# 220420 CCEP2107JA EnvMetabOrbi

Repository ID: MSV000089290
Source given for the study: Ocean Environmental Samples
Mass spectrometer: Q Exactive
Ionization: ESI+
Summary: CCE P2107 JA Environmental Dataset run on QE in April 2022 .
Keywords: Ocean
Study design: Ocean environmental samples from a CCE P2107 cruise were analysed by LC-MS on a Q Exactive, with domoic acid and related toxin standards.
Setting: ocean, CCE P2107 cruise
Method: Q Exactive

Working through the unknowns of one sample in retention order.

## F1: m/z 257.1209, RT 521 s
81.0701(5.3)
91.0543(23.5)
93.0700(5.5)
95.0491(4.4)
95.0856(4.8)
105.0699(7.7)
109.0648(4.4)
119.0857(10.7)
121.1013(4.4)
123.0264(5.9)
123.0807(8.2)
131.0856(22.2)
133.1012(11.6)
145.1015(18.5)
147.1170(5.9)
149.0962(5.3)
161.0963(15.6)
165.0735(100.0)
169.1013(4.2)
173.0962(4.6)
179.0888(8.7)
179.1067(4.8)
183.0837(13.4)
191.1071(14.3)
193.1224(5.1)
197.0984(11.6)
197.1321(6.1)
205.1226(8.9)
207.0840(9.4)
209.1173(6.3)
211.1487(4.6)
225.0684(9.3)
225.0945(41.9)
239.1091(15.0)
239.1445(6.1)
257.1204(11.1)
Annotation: Ion formula probably C13H21O3S+. Estimated probability 0.81.
Assigned peaks: 257.1204 = C13H21O3S+ (precursor); 225.0945 = C12H17O2S+ (CH4O lost); 209.1173 = C12H17O3+ (CH4S lost); 207.0840 = C12H15OS+ (CH6O2 lost); 205.1226 = C13H17O2+ (H4OS lost); 193.1224 = C12H17O2+ (CH4OS lost); 191.1071 = C12H15O2+ (CH6OS lost); 183.0837 = C10H15OS+ (C3H6O2 lost); 179.1067 = C11H15O2+ (C2H6OS lost); 179.0888 = C11H15S+ (C2H6O3 lost); 173.0962 = C12H13O+ (CH8O2S lost); 169.1013 = C13H13+ (H8O3S lost); 165.0735 = C10H13S+ (C3H8O3 lost); 161.0963 = C11H13O+ (C2H8O2S lost); 147.1170 = C11H15+ (C2H6O3S lost); 123.0807 = C8H11O+ (C5H10O2S lost); 123.0264 = C7H7S+ (C6H14O3 lost); 119.0857 = C9H11+ (C4H10O3S lost); 109.0648 = C7H9O+ (C6H12O2S lost); 105.0699 = C8H9+ (C5H12O3S lost); 95.0856 = C7H11+ (C6H10O3S lost); 95.0491 = C6H7O+ (C7H14O2S lost); 93.0700 = C7H9+ (C6H12O3S lost); 91.0543 = C7H7+ (C6H14O3S lost); 81.0701 = C6H9+ (C7H12O3S lost)
Ranked candidates for C13H20O3S [M+H]+: COC(=O)CCCCC1SCC2CC(=O)CC21: 20%; something else: 80%

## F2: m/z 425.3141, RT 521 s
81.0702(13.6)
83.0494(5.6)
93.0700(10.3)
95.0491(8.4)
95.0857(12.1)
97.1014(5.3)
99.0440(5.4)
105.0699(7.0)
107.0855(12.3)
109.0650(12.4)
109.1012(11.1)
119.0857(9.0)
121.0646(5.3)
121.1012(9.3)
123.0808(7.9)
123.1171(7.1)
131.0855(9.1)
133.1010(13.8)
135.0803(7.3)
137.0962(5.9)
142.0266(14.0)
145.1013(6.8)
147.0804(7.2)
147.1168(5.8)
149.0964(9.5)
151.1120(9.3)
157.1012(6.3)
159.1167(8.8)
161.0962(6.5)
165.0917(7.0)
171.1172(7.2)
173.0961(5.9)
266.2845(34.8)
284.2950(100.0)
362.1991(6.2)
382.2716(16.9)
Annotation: Likely formula C20H45N2O5P ([M+H]+, ion C20H46N2O5P+). Estimated probability 0.89.
Assigned peaks: 382.2716 = C18H41NO5P+ (C2H5N lost); 284.2950 = C18H38NO+ (C2H8NO4P lost); 266.2845 = C18H36N+ (C2H10NO5P lost); 173.0961 = C12H13O+; 171.1172 = C13H15+; 165.0917 = C10H13O2+; 161.0962 = C11H13O+; 159.1167 = C12H15+; 157.1012 = C12H13+; 151.1120 = C10H15O+; 147.1168 = C11H15+; 147.0804 = C10H11O+; 142.0266 = C2H9NO4P+; 137.0962 = C9H13O+; 135.0803 = C9H11O+; 123.1171 = C9H15+; 123.0808 = C8H11O+; 121.0646 = C8H9O+; 119.0857 = C9H11+; 109.1012 = C8H13+; 109.0650 = C7H9O+; 107.0855 = C8H11+; 105.0699 = C8H9+; 99.0440 = C5H7O2+; 97.1014 = C7H13+; 95.0857 = C7H11+; 95.0491 = C6H7O+; 93.0700 = C7H9+; 83.0494 = C5H7O+; 81.0702 = C6H9+
Ranked candidates for C20H45N2O5P [M+H]+: CCCCCCCCCCCCCCCC(O)C(N)COP(=O)(O)OCCN (in silico): 10%; something else: 90%

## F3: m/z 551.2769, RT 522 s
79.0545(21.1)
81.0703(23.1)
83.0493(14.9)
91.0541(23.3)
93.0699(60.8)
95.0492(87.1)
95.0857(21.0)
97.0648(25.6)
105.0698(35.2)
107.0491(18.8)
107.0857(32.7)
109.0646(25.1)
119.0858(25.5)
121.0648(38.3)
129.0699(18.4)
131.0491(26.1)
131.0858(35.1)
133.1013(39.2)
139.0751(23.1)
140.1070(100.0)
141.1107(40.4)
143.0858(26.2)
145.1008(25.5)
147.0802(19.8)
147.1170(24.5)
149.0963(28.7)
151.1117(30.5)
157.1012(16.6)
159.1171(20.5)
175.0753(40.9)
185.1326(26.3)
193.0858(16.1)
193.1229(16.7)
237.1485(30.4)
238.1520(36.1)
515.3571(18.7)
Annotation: Low-mass fragments fit 159.1171 C12H15+, 157.1012 C12H13+, 151.1117 C10H15O+, 147.1170 C11H15+, 147.0802 C10H11O+, 143.0858 C11H11+, 140.1070 C8H14NO+, 129.0699 C10H9+, 121.0648 C8H9O+, 119.0858 C9H11+, 109.0646 C7H9O+, 107.0857 C8H11+, 107.0491 C7H7O+, 105.0698 C8H9+, 97.0648 C6H9O+, 95.0857 C7H11+, 95.0492 C6H7O+, 93.0699 C7H9+, 91.0541 C7H7+, 83.0493 C5H7O+, 81.0703 C6H9+, 79.0545 C6H7+.
